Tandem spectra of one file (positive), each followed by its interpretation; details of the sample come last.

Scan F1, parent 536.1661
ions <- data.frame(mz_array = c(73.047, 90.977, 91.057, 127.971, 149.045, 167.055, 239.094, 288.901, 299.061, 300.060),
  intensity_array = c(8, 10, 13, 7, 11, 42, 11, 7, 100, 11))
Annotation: Reads as siloxane background ion. Estimated probability 0.95. RT = 11.7 min

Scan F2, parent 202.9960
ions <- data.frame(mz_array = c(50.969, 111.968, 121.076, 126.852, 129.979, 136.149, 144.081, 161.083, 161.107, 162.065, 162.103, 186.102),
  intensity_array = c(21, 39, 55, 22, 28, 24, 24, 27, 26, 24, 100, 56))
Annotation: Formula: undetermined. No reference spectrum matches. RT = 11.9 min

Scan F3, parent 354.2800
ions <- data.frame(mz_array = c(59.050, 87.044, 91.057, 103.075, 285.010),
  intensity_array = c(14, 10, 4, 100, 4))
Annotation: Formula: undetermined. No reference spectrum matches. RT = 11.7 min

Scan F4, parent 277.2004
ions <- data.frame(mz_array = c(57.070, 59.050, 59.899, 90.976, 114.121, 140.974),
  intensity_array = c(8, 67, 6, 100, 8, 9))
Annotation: Formula: undetermined. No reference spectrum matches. RT = 11.7 min

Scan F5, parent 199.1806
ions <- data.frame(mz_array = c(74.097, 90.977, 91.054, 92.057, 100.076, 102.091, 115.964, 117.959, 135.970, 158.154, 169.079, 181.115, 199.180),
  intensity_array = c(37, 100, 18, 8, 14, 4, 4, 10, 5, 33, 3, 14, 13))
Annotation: Tentative composition C11H23N2O+. Some main peaks are unassigned, so the spectrum may be mixed. RT = 11.5 min

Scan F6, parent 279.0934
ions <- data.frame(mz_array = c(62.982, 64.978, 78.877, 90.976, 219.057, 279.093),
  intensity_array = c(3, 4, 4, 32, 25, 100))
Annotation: Tentative composition C18H16OP+. The call may need more than this one scan. RT = 11.6 min

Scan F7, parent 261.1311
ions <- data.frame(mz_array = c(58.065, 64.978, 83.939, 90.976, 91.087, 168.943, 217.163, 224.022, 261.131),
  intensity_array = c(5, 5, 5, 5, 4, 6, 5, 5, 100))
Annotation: Tentative composition C10H22NaO6+. Another ion of the same compound would help confirm this. RT = 11.5 min

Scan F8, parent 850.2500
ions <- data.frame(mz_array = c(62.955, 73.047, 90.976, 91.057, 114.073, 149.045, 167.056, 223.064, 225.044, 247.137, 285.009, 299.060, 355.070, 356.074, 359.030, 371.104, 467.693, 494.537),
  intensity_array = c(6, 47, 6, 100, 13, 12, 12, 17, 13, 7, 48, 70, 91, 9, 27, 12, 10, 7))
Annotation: Reads as siloxane background ion. Estimated probability 0.95. RT = 11.6 min

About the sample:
MS platform: Q Exactive
Method: C18 RP-UHPLC positive, Q Exactive
Run type: blank
Dataset: cheese cultures - Jan 2018
Accession: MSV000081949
